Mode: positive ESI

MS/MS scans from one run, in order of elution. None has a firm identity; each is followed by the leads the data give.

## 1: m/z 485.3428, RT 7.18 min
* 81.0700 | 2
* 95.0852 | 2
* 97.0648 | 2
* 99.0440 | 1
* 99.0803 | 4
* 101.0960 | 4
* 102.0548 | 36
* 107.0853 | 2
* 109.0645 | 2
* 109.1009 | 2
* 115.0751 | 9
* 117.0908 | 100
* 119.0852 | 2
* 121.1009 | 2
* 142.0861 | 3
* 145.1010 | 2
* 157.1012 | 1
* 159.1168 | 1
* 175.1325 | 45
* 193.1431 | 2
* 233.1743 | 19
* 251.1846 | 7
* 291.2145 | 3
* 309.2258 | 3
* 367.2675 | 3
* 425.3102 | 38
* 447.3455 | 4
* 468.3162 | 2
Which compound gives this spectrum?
Ion formula probably C22H49N2O9+.
Fragment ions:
m/z 99.0803 C6H11O+
m/z 102.0548 C4H8NO2+
m/z 115.0751 C6H11O2+
m/z 117.0908 C6H13O2+
m/z 175.1325 C9H19O3+
m/z 233.1743 C12H25O4+
m/z 251.1846 C12H27O5+
m/z 425.3102 C21H45O8+ (CH4N2O lost)

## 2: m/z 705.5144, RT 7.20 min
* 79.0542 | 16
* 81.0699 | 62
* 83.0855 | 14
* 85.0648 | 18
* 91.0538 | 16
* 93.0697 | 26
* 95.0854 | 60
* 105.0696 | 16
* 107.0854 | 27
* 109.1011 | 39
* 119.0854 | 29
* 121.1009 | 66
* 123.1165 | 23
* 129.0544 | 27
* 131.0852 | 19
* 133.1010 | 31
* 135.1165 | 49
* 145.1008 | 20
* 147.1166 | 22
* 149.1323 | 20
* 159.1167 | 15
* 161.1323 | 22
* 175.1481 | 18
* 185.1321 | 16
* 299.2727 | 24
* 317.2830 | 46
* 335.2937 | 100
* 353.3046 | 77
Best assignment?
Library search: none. Ranked ion formulas (unconfirmed): C38H73O11+ (100% of fragment height). If right, neutral C38H72O11, [M+H]+. Under C38H73O11+: fragments: 353.3046 C22H41O3+, 335.2937 C22H39O2+, 317.2830 C22H37O+, 299.2727 C22H35+, 185.1321 C14H17+, 175.1481 C13H19+, 161.1323 C12H17+, 149.1323 C11H17+, 147.1166 C11H15+, 135.1165 C10H15+, 131.0852 C10H11+, 129.0544 C6H9O3+, 123.1165 C9H15+, 119.0854 C9H11+, 109.1011 C8H13+, 107.0854 C8H11+, 105.0696 C8H9+, 95.0854 C7H11+, 93.0697 C7H9+, 91.0538 C7H7+, 85.0648 C5H9O+, 83.0855 C6H11+, 81.0699 C6H9+, 79.0542 C6H7+.

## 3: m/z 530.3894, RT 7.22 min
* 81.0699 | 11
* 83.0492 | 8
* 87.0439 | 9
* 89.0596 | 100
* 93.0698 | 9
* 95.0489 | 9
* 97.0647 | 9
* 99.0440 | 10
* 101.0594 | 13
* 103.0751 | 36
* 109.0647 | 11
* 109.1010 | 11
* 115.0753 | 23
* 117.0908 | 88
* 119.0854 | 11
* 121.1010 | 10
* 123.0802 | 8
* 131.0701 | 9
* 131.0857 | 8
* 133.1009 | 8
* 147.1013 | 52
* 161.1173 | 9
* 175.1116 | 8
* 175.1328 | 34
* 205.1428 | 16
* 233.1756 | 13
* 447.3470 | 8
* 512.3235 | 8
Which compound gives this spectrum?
C25H56NO10+; most likely C25H52O10 as [M+NH4]+. No structure assigned.
Fragment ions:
m/z 81.0699 C6H9+
m/z 83.0492 C5H7O+
m/z 87.0439 C4H7O2+
m/z 89.0596 C4H9O2+
m/z 93.0698 C7H9+
m/z 95.0489 C6H7O+
m/z 97.0647 C6H9O+
m/z 99.0440 C5H7O2+
m/z 101.0594 C5H9O2+
m/z 103.0751 C5H11O2+
m/z 109.0647 C7H9O+
m/z 109.1010 C8H13+
m/z 115.0753 C6H11O2+
m/z 117.0908 C6H13O2+
m/z 119.0854 C9H11+
m/z 123.0802 C8H11O+
m/z 131.0701 C6H11O3+
m/z 131.0857 C10H11+
m/z 147.1013 C7H15O3+
m/z 161.1173 C8H17O3+
m/z 175.1116 C12H15O+
m/z 175.1328 C9H19O3+
m/z 205.1428 C10H21O4+

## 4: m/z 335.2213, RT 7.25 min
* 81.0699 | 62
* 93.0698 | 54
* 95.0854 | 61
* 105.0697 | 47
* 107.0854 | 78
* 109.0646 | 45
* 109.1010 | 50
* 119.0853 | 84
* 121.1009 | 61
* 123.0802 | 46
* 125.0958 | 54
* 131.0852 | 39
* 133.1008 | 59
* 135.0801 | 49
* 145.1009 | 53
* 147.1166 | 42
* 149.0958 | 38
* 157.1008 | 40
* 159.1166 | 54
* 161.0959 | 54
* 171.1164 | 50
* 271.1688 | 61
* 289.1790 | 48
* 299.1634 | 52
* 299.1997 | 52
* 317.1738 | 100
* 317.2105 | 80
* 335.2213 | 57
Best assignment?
Ion formula C20H31O4+; adduct and structure open.
Fragment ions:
m/z 81.0699 C6H9+
m/z 93.0698 C7H9+
m/z 95.0854 C7H11+
m/z 105.0697 C8H9+
m/z 107.0854 C8H11+
m/z 109.0646 C7H9O+
m/z 109.1010 C8H13+
m/z 119.0853 C9H11+
m/z 123.0802 C8H11O+
m/z 125.0958 C8H13O+
m/z 131.0852 C10H11+
m/z 135.0801 C9H11O+
m/z 147.1166 C11H15+
m/z 149.0958 C10H13O+
m/z 157.1008 C12H13+
m/z 161.0959 C11H13O+
m/z 171.1164 C13H15+
m/z 271.1688 C18H23O2+ (C2H8O2 lost)
m/z 289.1790 C18H25O3+ (C2H6O lost)
m/z 299.1997 C20H27O2+ (2 H2O lost)
m/z 317.2105 C20H29O3+ (H2O lost)
m/z 335.2213 C20H31O4+ precursor

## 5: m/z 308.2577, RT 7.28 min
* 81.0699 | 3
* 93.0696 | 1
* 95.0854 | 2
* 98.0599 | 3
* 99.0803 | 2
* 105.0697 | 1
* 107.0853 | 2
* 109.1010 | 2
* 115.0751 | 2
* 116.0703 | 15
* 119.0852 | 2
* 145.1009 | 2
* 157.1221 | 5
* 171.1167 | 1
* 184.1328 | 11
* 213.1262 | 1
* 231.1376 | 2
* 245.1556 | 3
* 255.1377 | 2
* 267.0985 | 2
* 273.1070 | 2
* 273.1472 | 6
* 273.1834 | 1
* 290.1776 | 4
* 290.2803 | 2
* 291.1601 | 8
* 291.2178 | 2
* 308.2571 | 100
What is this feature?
Ion formula probably C19H34NO2+. Another ion of the same compound would help confirm this.
Fragment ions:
m/z 81.0699 C6H9+
m/z 93.0696 C7H9+
m/z 95.0854 C7H11+
m/z 98.0599 C5H8NO+
m/z 99.0803 C6H11O+
m/z 105.0697 C8H9+
m/z 107.0853 C8H11+
m/z 109.1010 C8H13+
m/z 115.0751 C6H11O2+
m/z 116.0703 C5H10NO2+
m/z 119.0852 C9H11+
m/z 157.1221 C9H17O2+
m/z 184.1328 C10H18NO2+
m/z 308.2571 C19H34NO2+ precursor

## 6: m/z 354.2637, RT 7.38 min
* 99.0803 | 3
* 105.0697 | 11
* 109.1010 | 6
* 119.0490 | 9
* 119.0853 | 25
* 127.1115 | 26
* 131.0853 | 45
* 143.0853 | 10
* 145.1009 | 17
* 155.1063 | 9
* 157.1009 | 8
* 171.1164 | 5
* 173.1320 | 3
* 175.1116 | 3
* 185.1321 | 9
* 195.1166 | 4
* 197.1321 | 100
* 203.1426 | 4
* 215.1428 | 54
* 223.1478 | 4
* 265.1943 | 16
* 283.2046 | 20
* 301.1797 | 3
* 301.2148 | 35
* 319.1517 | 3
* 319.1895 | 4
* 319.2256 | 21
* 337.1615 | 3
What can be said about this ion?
Ion formula probably C20H36NO4+.
Fragment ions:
m/z 105.0697 C8H9+
m/z 109.1010 C8H13+
m/z 119.0490 C8H7O+
m/z 119.0853 C9H11+
m/z 127.1115 C8H15O+
m/z 131.0853 C10H11+
m/z 143.0853 C11H11+
m/z 155.1063 C9H15O2+
m/z 157.1009 C12H13+
m/z 171.1164 C13H15+
m/z 185.1321 C14H17+
m/z 265.1943 C20H25+ (H11NO4 lost)
m/z 283.2046 C20H27O+ (H9NO3 lost)
m/z 301.2148 C20H29O2+ (2 H2O + NH3 lost)
m/z 319.2256 C20H31O3+ (H2O + NH3 lost)

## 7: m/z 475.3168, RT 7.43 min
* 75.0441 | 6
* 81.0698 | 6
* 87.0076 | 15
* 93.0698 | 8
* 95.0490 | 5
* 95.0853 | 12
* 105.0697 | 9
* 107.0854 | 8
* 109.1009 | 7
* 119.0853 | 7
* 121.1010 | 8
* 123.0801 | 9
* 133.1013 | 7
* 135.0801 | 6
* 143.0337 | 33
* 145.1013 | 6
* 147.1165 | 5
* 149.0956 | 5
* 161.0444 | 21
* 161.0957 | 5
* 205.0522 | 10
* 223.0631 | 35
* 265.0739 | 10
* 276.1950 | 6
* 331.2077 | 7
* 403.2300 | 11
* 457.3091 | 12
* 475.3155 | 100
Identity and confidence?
Ion formula C27H43N2O5+; adduct and structure open. A better scan would help confirm this.
Fragment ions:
m/z 75.0441 C3H7O2+
m/z 81.0698 C6H9+
m/z 87.0076 C3H3O3+
m/z 93.0698 C7H9+
m/z 95.0490 C6H7O+
m/z 95.0853 C7H11+
m/z 105.0697 C8H9+
m/z 107.0854 C8H11+
m/z 109.1009 C8H13+
m/z 119.0853 C9H11+
m/z 123.0801 C8H11O+
m/z 135.0801 C9H11O+
m/z 143.0337 C6H7O4+
m/z 147.1165 C11H15+
m/z 149.0956 C10H13O+
m/z 161.0444 C6H9O5+
m/z 161.0957 C11H13O+
m/z 223.0631 C14H9NO2+•
m/z 276.1950 C17H26NO2+
m/z 475.3155 C27H43N2O5+ precursor

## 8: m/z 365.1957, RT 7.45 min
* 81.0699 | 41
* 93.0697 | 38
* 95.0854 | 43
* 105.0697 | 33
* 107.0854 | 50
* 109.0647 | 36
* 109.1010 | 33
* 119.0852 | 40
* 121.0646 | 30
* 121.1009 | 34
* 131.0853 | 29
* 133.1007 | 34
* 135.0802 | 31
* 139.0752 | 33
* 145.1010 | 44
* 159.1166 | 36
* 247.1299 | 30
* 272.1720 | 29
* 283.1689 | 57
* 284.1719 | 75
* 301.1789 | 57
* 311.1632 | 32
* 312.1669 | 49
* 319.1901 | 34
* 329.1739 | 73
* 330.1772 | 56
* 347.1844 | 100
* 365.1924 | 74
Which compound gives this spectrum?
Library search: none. No confident formula. Mass differences fit H2O to 347.1844, 2 H2O to 329.1739, CH2O2 to 319.1901, CH2O2 + H2O to 301.1789. By mass alone: 139.0752 C8H11O2+, 135.0802 C9H11O+, 131.0853 C10H11+, 121.0646 C8H9O+, 119.0852 C9H11+, 109.1010 C8H13+, 109.0647 C7H9O+, 107.0854 C8H11+, 105.0697 C8H9+, 95.0854 C7H11+, 93.0697 C7H9+, 81.0699 C6H9+.

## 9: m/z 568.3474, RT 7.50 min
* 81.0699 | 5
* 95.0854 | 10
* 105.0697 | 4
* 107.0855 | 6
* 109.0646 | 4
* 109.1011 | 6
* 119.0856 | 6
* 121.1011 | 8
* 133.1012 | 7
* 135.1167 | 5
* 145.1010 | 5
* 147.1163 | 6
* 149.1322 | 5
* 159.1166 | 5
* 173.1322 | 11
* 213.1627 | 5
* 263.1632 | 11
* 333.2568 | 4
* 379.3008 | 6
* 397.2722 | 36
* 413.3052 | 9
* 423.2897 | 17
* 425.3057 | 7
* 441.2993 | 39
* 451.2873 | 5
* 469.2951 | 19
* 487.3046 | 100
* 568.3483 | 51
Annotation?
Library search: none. No confident formula. By mass alone: 173.1322 C13H17+, 149.1322 C11H17+, 147.1163 C11H15+, 119.0856 C9H11+, 109.1011 C8H13+, 107.0855 C8H11+, 95.0854 C7H11+.

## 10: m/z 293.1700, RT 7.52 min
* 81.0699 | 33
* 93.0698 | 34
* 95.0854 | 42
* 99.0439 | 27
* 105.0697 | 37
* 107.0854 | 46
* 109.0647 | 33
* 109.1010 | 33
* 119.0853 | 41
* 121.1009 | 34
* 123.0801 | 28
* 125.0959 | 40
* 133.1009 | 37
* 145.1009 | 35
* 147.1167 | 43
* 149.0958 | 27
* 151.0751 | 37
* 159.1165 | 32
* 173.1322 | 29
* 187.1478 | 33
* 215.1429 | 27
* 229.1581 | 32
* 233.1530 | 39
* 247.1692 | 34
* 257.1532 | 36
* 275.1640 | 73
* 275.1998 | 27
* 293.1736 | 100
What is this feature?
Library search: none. No confident formula. By mass alone: 147.1167 C11H15+, 125.0959 C8H13O+, 109.1010 C8H13+, 109.0647 C7H9O+, 107.0854 C8H11+, 99.0439 C5H7O2+, 95.0854 C7H11+, 93.0698 C7H9+, 81.0699 C6H9+.

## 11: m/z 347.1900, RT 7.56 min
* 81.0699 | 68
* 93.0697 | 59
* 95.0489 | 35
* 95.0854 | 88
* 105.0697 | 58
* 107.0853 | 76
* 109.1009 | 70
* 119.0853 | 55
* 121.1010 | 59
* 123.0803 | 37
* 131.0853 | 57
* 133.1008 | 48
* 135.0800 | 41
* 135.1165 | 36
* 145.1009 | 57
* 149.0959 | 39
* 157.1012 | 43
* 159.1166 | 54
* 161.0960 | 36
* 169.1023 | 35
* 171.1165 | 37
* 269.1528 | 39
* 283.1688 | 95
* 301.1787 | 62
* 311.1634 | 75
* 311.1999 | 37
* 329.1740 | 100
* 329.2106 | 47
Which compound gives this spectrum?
Probably not a sample metabolite as such: calcium adduct ion, CaC16H34NO2Cl+.

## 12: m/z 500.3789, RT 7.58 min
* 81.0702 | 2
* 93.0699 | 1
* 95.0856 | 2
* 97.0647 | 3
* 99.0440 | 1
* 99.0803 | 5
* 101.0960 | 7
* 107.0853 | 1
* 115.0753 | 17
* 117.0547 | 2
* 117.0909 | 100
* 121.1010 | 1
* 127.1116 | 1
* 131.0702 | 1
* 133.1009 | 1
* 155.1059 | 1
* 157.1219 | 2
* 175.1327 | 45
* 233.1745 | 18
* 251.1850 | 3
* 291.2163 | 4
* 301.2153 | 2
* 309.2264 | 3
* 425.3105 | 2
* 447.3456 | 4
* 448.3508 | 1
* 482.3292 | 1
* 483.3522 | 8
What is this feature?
[M+NH4]+ of C24H50O9, probably PPG (8), CC(O)COC(C)COC(C)COC(C)COC(C)COC(C)COC(C)COC(C)CO. Class: Organooxygen compounds.
Ranked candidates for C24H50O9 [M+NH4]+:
PPG (8), CC(O)COC(C)COC(C)COC(C)COC(C)COC(C)COC(C)COC(C)CO: 76%
OCCCOCCCOCCCOCCCOCCCOCCCOCCCOCCCO: 5%
CC(O)COC(C)COC(C)COC(C)COCC(C)OCC(C)OCC(C)OCC(C)O: 4%
not listed: 15%
Fragment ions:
m/z 99.0803 C6H11O+
m/z 101.0960 C6H13O+
m/z 115.0753 C6H11O2+
m/z 117.0909 C6H13O2+
m/z 175.1327 C9H19O3+
m/z 233.1745 C12H25O4+
m/z 483.3522 C24H51O9+ (NH3 lost)

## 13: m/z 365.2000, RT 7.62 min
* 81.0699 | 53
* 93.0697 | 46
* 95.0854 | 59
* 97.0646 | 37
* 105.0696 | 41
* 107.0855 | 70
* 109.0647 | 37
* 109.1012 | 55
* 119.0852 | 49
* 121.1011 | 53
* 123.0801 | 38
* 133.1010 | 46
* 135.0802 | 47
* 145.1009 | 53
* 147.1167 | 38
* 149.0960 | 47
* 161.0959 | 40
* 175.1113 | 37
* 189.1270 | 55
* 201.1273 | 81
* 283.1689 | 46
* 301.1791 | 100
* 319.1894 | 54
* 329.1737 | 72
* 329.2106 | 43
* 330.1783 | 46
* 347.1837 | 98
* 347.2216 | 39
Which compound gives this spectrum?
Probably not a sample metabolite as such: calcium adduct ion, CaC16H36NO3Cl+. A better scan would help confirm this.

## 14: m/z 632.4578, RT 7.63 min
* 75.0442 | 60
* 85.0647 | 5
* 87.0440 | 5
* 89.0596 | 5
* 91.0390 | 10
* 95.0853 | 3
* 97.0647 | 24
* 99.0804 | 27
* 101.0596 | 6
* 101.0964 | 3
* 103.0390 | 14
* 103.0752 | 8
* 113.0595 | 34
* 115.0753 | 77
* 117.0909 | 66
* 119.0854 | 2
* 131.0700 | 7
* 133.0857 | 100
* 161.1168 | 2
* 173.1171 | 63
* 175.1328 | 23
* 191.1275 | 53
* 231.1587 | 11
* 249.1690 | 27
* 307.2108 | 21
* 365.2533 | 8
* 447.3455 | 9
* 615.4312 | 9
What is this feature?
Tentatively CC(O)COC(C)COC(C)COC(COCC(C)OCC(C)OC(C)CO)COCC(C)OCC(C)OC(C)CO or a related isomer (C30H62O12, [M+NH4]+).
Fragment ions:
m/z 75.0442 C3H7O2+
m/z 85.0647 C5H9O+
m/z 87.0440 C4H7O2+
m/z 89.0596 C4H9O2+
m/z 91.0390 C3H7O3+
m/z 97.0647 C6H9O+
m/z 99.0804 C6H11O+
m/z 101.0596 C5H9O2+
m/z 103.0390 C4H7O3+
m/z 103.0752 C5H11O2+
m/z 113.0595 C6H9O2+
m/z 115.0753 C6H11O2+
m/z 117.0909 C6H13O2+
m/z 131.0700 C6H11O3+
m/z 173.1171 C9H17O3+
m/z 175.1328 C9H19O3+
m/z 191.1275 C9H19O4+
m/z 231.1587 C12H23O4+
m/z 249.1690 C12H25O5+
m/z 307.2108 C15H31O6+
m/z 615.4312 C30H63O12+ (NH3 lost)

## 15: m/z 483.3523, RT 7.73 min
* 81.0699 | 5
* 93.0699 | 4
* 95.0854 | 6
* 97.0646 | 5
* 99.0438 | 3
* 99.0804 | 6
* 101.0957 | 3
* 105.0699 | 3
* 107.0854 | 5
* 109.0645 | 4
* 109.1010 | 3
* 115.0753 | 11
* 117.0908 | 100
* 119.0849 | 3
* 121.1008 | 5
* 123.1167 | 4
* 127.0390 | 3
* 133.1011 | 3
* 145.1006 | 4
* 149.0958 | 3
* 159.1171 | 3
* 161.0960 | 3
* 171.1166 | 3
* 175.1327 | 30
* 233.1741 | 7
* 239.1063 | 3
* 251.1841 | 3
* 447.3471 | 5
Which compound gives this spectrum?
Likely PPG (8), CC(O)COC(C)COC(C)COC(C)COC(C)COC(C)COC(C)COC(C)CO or a close isomer (C24H50O9, [M+H]+). Class: Organooxygen compounds.
Ranked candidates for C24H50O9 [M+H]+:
PPG (8), CC(O)COC(C)COC(C)COC(C)COC(C)COC(C)COC(C)COC(C)CO: 32%
CC(O)COC(C)COC(C)COC(C)COCC(C)OCC(C)OCC(C)OCC(C)O: 6%
not listed: 62%
Fragment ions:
m/z 81.0699 C6H9+
m/z 93.0699 C7H9+
m/z 95.0854 C7H11+
m/z 97.0646 C6H9O+
m/z 99.0804 C6H11O+
m/z 107.0854 C8H11+
m/z 115.0753 C6H11O2+
m/z 117.0908 C6H13O2+
m/z 175.1327 C9H19O3+
m/z 233.1741 C12H25O4+

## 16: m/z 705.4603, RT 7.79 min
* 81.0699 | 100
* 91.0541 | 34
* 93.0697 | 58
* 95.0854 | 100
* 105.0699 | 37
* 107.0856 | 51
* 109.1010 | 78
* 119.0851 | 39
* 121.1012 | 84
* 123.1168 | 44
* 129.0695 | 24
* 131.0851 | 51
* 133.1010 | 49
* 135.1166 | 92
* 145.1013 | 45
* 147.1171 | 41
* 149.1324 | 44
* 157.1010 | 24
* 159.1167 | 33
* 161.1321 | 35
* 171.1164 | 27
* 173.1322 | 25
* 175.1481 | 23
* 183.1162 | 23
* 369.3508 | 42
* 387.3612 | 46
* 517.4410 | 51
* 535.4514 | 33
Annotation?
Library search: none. Ranked ion formulas (unconfirmed): C39H66N2O7P+ (100% of fragment height). By mass alone: 173.1322 C13H17+, 171.1164 C13H15+, 161.1321 C12H17+, 157.1010 C12H13+, 149.1324 C11H17+, 135.1166 C10H15+, 131.0851 C10H11+, 129.0695 C10H9+, 123.1168 C9H15+, 119.0851 C9H11+, 109.1010 C8H13+, 107.0856 C8H11+, 105.0699 C8H9+, 95.0854 C7H11+, 93.0697 C7H9+, 91.0541 C7H7+, 81.0699 C6H9+. Commonly read as 91.0541 (benzyl or tropylium), though other structures fit.

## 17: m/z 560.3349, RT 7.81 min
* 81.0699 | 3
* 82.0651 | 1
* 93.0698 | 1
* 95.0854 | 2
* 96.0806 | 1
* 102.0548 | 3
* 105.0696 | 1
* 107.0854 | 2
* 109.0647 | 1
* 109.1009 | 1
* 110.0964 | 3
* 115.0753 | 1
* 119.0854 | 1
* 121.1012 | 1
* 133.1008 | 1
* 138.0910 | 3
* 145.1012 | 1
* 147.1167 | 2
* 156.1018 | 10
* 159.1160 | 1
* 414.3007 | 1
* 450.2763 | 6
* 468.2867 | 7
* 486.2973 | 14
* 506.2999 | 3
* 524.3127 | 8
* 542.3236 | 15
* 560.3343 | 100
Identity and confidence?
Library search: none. Ranked ion formulas (unconfirmed): C28H51NO8P+ (100% of fragment height); C33H47NNaO5+ (100% of fragment height). If right, neutral C28H50NO8P, [M+H]+. Under C28H51NO8P+: main product ions: 542.3236 C28H49NO7P+, 524.3127 C28H47NO6P+, 486.2973 C25H45NO6P+, 468.2867 C25H43NO5P+, 450.2763 C25H41NO4P+, 414.3007 C26H40NO3+, 156.1018 C8H14NO2+, 147.1167 C11H15+, 138.0910 C8H12NO+, 119.0854 C9H11+, 115.0753 C6H11O2+, 110.0964 C7H12N+, 109.1009 C8H13+, 109.0647 C7H9O+, 107.0854 C8H11+, 105.0696 C8H9+, 102.0548 C4H8NO2+, 96.0806 C6H10N+, 95.0854 C7H11+, 93.0698 C7H9+, 82.0651 C5H8N+, 81.0699 C6H9+. Mass differences fit H2O to 542.3236, 2 H2O to 524.3127.

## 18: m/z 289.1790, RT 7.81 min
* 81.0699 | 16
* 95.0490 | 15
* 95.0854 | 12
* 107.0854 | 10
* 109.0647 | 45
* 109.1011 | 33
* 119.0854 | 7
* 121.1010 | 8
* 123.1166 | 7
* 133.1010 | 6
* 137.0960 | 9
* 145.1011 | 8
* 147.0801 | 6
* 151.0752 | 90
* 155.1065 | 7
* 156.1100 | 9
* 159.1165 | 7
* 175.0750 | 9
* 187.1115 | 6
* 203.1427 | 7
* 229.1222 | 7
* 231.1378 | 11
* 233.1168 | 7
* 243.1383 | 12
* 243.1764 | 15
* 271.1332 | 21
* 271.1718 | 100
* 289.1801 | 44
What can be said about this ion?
Ion formula C18H25O3+; adduct and structure open.
Fragment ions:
m/z 81.0699 C6H9+
m/z 95.0490 C6H7O+
m/z 95.0854 C7H11+
m/z 107.0854 C8H11+
m/z 109.0647 C7H9O+
m/z 109.1011 C8H13+
m/z 119.0854 C9H11+
m/z 123.1166 C9H15+
m/z 137.0960 C9H13O+
m/z 147.0801 C10H11O+
m/z 151.0752 C9H11O2+
m/z 155.1065 C9H15O2+
m/z 175.0750 C11H11O2+
m/z 187.1115 C13H15O+
m/z 203.1427 C14H19O+ (C4H6O2 lost)
m/z 229.1222 C15H17O2+ (C3H8O lost)
m/z 231.1378 C15H19O2+ (C3H6O lost)
m/z 233.1168 C14H17O3+ (C4H8 lost)
m/z 243.1383 C16H19O2+ (C2H6O lost)
m/z 289.1801 C18H25O3+ precursor

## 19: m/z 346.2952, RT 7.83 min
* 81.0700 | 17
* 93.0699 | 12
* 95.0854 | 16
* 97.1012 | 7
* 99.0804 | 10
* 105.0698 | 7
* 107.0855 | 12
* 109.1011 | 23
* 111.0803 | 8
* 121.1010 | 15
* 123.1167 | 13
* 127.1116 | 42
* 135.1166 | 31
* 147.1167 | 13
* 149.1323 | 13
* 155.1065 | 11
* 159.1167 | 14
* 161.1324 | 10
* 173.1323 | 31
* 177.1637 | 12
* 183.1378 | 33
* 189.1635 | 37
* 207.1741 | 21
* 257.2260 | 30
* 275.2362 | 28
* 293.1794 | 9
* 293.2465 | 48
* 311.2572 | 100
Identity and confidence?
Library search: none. Ranked ion formulas (unconfirmed): C19H40NO4+ (95% of fragment height). If right, neutral C19H36O4, [M+NH4]+. Under C19H40NO4+: peaks explained: 311.2572 C19H35O3+, 293.2465 C19H33O2+, 275.2362 C19H31O+, 257.2260 C19H29+, 189.1635 C14H21+, 183.1378 C11H19O2+, 177.1637 C13H21+, 173.1323 C13H17+, 161.1324 C12H17+, 155.1065 C9H15O2+, 149.1323 C11H17+, 147.1167 C11H15+, 135.1166 C10H15+, 127.1116 C8H15O+, 123.1167 C9H15+, 111.0803 C7H11O+, 109.1011 C8H13+, 107.0855 C8H11+, 105.0698 C8H9+, 99.0804 C6H11O+, 97.1012 C7H13+, 95.0854 C7H11+, 93.0699 C7H9+, 81.0700 C6H9+. Mass differences fit H2O + NH3 to 311.2572.
